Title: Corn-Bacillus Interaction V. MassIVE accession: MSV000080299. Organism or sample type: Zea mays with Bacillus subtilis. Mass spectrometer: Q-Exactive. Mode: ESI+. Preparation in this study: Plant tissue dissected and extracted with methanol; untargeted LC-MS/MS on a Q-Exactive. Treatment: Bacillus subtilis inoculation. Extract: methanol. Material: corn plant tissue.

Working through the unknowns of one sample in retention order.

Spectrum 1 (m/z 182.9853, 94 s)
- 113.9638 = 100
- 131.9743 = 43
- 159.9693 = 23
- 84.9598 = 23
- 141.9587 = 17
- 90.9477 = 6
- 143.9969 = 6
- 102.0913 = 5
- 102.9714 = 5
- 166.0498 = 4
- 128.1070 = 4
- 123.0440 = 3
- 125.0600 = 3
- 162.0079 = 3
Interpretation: Likely inorganic or metal-containing ion. Confidence 0.80.

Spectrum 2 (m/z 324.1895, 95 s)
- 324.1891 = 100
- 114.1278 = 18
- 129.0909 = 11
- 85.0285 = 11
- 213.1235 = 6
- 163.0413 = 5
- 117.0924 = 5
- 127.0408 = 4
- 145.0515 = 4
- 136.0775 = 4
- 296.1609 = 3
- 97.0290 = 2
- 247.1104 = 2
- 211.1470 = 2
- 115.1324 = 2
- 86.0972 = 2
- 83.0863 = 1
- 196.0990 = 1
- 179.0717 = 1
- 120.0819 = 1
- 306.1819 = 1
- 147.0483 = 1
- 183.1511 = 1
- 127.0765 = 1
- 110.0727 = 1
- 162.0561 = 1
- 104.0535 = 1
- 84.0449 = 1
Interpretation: Ion C14H27N3NaO4+, likely [M+Na]+ of C14H27N3O4; structure open. Another ion of the same compound would help confirm this. Confidence 0.88.
Peak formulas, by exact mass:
324.1891 = C14H27N3NaO4+ precursor
213.1235 = C10H17N2O3+
145.0515 = C9H7NO+•
129.0909 = C7H13O2+
127.0408 = C9H5N+•
114.1278 = C7H16N+
97.0290 = C5H5O2+
86.0972 = C5H12N+
85.0285 = C4H5O2+
84.0449 = C4H6NO+
83.0863 = C6H11+

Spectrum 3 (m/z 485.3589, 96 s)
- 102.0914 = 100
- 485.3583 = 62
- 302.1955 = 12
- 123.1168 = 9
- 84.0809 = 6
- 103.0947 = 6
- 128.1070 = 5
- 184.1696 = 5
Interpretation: [M+H]+ of C26H48N2O6, probably CC1(C)CC(OC(=O)CCC(=O)OC2CC(C)(C)N(CCO)C(C)(C)C2)CC(C)(C)N1CCO. Likely class: Piperidines. Confidence 0.72.
Peak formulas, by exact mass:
485.3583 = C26H49N2O6+ precursor
302.1955 = C15H28NO5+
184.1696 = C11H22NO+
128.1070 = C7H14NO+
123.1168 = C9H15+
102.0914 = C5H12NO+
84.0809 = C5H10N+ tetrahydropyridinium (piperidine type)
Chance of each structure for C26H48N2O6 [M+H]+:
0.72 CC1(C)CC(OC(=O)CCC(=O)OC2CC(C)(C)N(CCO)C(C)(C)C2)CC(C)(C)N1CCO
0.04 CCON1C(C)(C)CC(OC(=O)CCC(=O)OC2CC(C)(C)N(OCC)C(C)(C)C2)CC1(C)C
0.24 none of these

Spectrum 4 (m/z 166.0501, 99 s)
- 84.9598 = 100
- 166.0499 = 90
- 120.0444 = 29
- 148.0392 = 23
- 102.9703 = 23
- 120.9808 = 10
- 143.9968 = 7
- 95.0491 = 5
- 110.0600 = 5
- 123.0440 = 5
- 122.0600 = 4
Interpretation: Tentative composition C8H8NO3+. Possibly formed in the source.

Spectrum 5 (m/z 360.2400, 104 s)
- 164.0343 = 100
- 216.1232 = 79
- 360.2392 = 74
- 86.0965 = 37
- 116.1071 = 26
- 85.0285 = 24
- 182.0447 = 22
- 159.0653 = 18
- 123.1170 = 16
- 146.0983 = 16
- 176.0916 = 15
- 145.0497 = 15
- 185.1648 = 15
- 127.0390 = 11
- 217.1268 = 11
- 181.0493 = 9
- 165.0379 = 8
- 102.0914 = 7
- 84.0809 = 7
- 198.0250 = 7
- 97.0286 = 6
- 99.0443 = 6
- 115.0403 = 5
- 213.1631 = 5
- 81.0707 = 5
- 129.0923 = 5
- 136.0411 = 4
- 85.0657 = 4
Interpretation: Fragments with one fitting formula: 123.1170 C9H15+, 99.0443 C5H7O2+, 97.0286 C5H5O2+, 86.0965 C5H12N+, 85.0285 C4H5O2+, 84.0809 C5H10N+. Often a marker: 86.0965 (leucine or isoleucine immonium); isomers are possible.

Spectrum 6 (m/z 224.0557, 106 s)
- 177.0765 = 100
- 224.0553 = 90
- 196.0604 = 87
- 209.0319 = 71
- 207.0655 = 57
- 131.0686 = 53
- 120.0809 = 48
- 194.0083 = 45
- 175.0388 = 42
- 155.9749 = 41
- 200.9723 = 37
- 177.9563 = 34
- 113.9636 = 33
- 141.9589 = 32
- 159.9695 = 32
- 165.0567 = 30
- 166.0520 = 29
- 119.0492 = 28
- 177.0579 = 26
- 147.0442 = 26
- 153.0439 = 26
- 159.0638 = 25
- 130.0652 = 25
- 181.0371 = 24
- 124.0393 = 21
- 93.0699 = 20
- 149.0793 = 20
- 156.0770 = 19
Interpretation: The ion is C10H10NO5+. This scan alone may not settle the call. Some main peaks are unassigned, so the spectrum may be mixed.

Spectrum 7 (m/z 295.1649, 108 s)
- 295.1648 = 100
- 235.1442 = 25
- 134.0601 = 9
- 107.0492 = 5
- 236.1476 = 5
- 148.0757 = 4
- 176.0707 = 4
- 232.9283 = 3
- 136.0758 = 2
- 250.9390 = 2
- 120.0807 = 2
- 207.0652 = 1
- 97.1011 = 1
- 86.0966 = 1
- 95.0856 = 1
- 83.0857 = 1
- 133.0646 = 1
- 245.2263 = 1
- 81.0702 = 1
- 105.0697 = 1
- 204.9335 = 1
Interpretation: Tentatively H-Tyr-Leu-OH, CC(C)CC(NC(=O)C(N)Cc1ccc(O)cc1)C(=O)O or a related isomer (C15H22N2O4, [M+H]+). This scan alone may not settle the call. Confidence 0.63.
Peak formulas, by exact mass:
295.1648 = C15H23N2O4+ precursor
235.1442 = C13H19N2O2+
207.0652 = C11H11O4+
176.0707 = C10H10NO2+
148.0757 = C9H10NO+
136.0758 = C8H10NO+
134.0601 = C8H8NO+
120.0807 = C8H10N+
107.0492 = C7H7O+
97.1011 = C7H13+
86.0966 = C5H12N+
Chance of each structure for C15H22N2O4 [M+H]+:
0.05 H-Tyr-Leu-OH, CC(C)CC(NC(=O)C(N)Cc1ccc(O)cc1)C(=O)O
0.05 H-Tyr-Ile-OH, CCC(C)C(NC(=O)C(N)Cc1ccc(O)cc1)C(=O)O
0.03 CCCCC(NC(=O)C(N)Cc1ccc(O)cc1)C(=O)O
0.87 none of these

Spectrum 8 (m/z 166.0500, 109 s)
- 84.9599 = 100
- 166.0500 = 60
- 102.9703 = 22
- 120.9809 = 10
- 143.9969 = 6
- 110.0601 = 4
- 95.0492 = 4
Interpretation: Probably not a sample metabolite as such: calcium adduct ion, CaC2H12N3O3+. Confidence 0.59.

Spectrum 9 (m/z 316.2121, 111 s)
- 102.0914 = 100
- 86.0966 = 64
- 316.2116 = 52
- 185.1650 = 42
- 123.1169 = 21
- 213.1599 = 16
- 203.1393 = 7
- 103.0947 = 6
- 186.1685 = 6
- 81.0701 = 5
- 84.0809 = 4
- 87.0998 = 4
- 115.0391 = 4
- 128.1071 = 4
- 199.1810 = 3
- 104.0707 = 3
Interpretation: Tentative composition C16H30NO5+. This scan alone may not settle the call. Confidence 0.82.
Peak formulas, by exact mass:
316.2116 = C16H30NO5+ precursor
123.1169 = C9H15+
102.0914 = C5H12NO+
86.0966 = C5H12N+
84.0809 = C5H10N+
81.0701 = C6H9+

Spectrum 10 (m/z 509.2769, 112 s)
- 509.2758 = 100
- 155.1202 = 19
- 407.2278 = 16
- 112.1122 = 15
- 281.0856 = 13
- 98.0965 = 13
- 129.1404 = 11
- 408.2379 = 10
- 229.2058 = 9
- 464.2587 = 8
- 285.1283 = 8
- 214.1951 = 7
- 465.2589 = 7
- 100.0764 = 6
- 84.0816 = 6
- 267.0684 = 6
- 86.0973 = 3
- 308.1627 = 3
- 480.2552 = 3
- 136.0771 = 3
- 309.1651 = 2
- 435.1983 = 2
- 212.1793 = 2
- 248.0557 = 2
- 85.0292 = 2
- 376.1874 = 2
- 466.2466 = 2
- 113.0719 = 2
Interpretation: Ion C28H37N4O5+, likely [M+H]+ of C28H36N4O5; structure open. This scan alone may not settle the call. Confidence 0.88.
Peak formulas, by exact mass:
509.2758 = C28H37N4O5+ precursor
408.2379 = C20H32N4O5+•
407.2278 = C20H31N4O5+
376.1874 = C19H26N3O5+
285.1283 = C21H17O+
248.0557 = C12H10NO5+
113.0719 = C5H9N2O+
112.1122 = C7H14N+
100.0764 = C5H10NO+
98.0965 = C6H12N+
86.0973 = C5H12N+
85.0292 = C4H5O2+
84.0816 = C5H10N+

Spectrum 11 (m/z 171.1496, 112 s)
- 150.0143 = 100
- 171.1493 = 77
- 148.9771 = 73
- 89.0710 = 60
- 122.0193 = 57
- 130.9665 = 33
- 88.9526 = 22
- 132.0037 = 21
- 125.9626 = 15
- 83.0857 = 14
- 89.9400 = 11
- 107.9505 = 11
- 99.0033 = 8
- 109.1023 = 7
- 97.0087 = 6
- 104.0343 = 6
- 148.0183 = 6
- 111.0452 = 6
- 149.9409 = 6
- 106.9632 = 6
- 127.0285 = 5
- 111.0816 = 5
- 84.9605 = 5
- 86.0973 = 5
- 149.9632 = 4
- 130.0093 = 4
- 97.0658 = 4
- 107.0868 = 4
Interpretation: Tentative composition C9H19N2O+. This spectrum alone may not be enough to confirm it. Some main peaks are unassigned, so the spectrum may be mixed.

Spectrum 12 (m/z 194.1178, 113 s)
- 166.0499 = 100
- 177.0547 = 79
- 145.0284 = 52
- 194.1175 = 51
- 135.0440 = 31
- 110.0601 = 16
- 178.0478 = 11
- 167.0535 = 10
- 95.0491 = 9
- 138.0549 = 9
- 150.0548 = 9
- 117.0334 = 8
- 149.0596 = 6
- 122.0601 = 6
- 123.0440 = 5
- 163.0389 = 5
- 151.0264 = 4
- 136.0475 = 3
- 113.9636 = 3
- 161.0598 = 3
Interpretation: Tentative composition C11H16NO2+. Some main peaks are unassigned, so the spectrum may be mixed.

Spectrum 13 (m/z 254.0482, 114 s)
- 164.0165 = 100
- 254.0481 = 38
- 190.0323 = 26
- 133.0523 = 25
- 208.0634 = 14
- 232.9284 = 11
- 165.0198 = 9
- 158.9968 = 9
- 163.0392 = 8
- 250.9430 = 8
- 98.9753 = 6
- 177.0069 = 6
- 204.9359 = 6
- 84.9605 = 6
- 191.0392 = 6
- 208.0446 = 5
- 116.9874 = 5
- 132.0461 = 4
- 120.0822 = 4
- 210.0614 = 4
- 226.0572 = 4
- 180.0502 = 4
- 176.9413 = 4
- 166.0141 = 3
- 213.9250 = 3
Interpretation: Ranked ion formulas (unconfirmed): C11H12NO4S+ (47% of fragment height). Top candidate: [M+H]+ of C11H11NO4S. Assuming C11H12NO4S+: main product ions: 190.0323 C10H8NOS+, 164.0165 C8H6NOS+, 163.0392 C9H7O3+, 98.9753 H3O4S+. Losses from the precursor: CH2O2 + H2O to 190.0323.

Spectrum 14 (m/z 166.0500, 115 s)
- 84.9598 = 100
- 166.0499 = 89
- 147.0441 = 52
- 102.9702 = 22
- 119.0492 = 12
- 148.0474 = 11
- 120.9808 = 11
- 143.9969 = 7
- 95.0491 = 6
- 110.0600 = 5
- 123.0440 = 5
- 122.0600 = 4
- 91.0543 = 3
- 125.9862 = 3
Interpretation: The ion is C8H8NO3+. Possibly formed in the source. Some main peaks are unassigned, so the spectrum may be mixed.

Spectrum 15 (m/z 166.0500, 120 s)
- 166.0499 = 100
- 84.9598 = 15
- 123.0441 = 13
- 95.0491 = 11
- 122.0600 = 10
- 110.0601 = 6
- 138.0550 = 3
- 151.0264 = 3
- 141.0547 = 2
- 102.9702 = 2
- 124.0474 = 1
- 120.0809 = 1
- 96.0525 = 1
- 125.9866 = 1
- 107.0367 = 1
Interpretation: The ion is C8H8NO3+. Likely class: Benzoxazoles. Possibly formed in the source. Confidence 1.00.
Peak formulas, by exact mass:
166.0499 = C8H8NO3+ precursor
151.0264 = C7H5NO3+•
138.0550 = C7H8NO2+
123.0441 = C7H7O2+
122.0600 = C7H8NO+
110.0601 = C6H8NO+
95.0491 = C6H7O+

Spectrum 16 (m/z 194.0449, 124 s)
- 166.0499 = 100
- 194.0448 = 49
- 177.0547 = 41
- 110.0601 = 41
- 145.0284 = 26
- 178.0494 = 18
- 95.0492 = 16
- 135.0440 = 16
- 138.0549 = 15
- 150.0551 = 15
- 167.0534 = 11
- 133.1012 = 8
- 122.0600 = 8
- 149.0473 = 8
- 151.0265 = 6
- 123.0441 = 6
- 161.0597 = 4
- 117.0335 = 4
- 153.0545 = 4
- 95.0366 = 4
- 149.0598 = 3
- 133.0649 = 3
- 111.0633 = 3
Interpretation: The ion is C9H8NO4+. Confidence 1.00.
Peak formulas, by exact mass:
194.0448 = C9H8NO4+ precursor
166.0499 = C8H8NO3+
150.0551 = C8H8NO2+
138.0549 = C7H8NO2+
135.0440 = C8H7O2+
123.0441 = C7H7O2+
122.0600 = C7H8NO+
117.0335 = C8H5O+
110.0601 = C6H8NO+
95.0492 = C6H7O+
Chance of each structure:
0.30 DIMBOA, COc1ccc2c(c1)OC(O)C(=O)N2O as [M+H-H2O]+
0.05 6-methoxy-2-oxo-1,3-benzoxazole-3-carbaldehyde, COc1ccc2c(c1)oc(=O)n2C=O as [M+H]+
0.65 none of these

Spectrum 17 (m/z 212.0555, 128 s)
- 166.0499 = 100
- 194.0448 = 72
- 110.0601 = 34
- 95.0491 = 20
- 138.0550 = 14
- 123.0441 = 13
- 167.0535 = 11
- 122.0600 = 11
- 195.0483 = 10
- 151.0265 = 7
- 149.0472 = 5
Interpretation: [M+H]+ of C9H9NO5, probably DIMBOA, COc1ccc2c(c1)OC(O)C(=O)N2O. Likely class: Benzoxazines. Confidence 0.80.
Peak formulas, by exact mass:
194.0448 = C9H8NO4+
166.0499 = C8H8NO3+
138.0550 = C7H8NO2+
123.0441 = C7H7O2+
122.0600 = C7H8NO+
110.0601 = C6H8NO+
95.0491 = C6H7O+
Chance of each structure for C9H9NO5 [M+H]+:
0.80 DIMBOA, COc1ccc2c(c1)OC(O)C(=O)N2O
0.20 none of these

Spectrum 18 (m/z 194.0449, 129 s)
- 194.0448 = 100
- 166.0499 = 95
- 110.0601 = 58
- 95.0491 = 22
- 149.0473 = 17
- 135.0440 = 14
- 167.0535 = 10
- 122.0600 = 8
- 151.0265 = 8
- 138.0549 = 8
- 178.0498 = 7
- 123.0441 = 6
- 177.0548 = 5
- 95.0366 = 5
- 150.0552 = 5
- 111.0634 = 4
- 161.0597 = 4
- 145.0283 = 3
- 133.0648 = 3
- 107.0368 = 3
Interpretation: The ion is C9H8NO4+. Confidence 1.00.
Peak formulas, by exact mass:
194.0448 = C9H8NO4+ precursor
166.0499 = C8H8NO3+
150.0552 = C8H8NO2+
149.0473 = C8H7NO2+•
138.0549 = C7H8NO2+
135.0440 = C8H7O2+
123.0441 = C7H7O2+
122.0600 = C7H8NO+
110.0601 = C6H8NO+
95.0491 = C6H7O+
Chance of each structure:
0.30 DIMBOA, COc1ccc2c(c1)OC(O)C(=O)N2O as [M+H-H2O]+
0.05 COc1ccc2c(c1)N(O)C(=O)C2=O as [M+H]+
0.65 none of these

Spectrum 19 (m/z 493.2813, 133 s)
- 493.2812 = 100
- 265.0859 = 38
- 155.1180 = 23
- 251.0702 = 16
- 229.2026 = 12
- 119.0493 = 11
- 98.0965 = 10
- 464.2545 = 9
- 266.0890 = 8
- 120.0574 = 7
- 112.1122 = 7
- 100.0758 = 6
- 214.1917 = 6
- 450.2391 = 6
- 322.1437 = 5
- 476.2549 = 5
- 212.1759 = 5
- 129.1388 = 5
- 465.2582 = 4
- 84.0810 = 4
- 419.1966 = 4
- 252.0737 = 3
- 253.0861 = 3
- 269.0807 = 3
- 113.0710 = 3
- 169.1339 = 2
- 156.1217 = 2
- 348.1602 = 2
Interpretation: Tentatively O=C1C2c3cc(ccc3OC2c2ccc(O)cc2)C2CC(O)=NCCCN1CCCCNCCCN2 or a related isomer (C28H36N4O4, [M+H]+). Likely class: 2-arylbenzofuran flavonoids. Confidence 0.52.
Peak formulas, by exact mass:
493.2812 = C28H37N4O4+ precursor
476.2549 = C28H34N3O4+
464.2545 = C27H34N3O4+
450.2391 = C26H32N3O4+
419.1966 = C25H27N2O4+
348.1602 = C22H22NO3+
322.1437 = C20H20NO3+
269.0807 = C16H13O4+
265.0859 = C17H13O3+
253.0861 = C16H13O3+
251.0702 = C16H11O3+
229.2026 = C11H25N4O+
214.1917 = C11H24N3O+
212.1759 = C11H22N3O+
169.1339 = C9H17N2O+
155.1180 = C8H15N2O+
129.1388 = C7H17N2+
120.0574 = C8H8O+•
119.0493 = C8H7O+
113.0710 = C5H9N2O+
112.1122 = C7H14N+
100.0758 = C5H10NO+
98.0965 = C6H12N+
84.0810 = C5H10N+
Chance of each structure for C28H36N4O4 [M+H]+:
0.35 O=C1C2c3cc(ccc3OC2c2ccc(O)cc2)C2CC(O)=NCCCN1CCCCNCCCN2
0.12 O=C1CC2NCCCNCCCCN(CCCN1)C(=O)C=Cc1ccc(O)c(c1)Oc1ccc2cc1
0.11 O=C1CC2NCCCNCCCCN(CCCN1)C(=O)C1c3c(cccc32)OC1c1ccc(O)cc1
0.06 O=C1CC2NCCCCNCCCN(CCCN1)C(=O)C1c3cc2ccc3OC1c1ccc(O)cc1
0.36 none of these
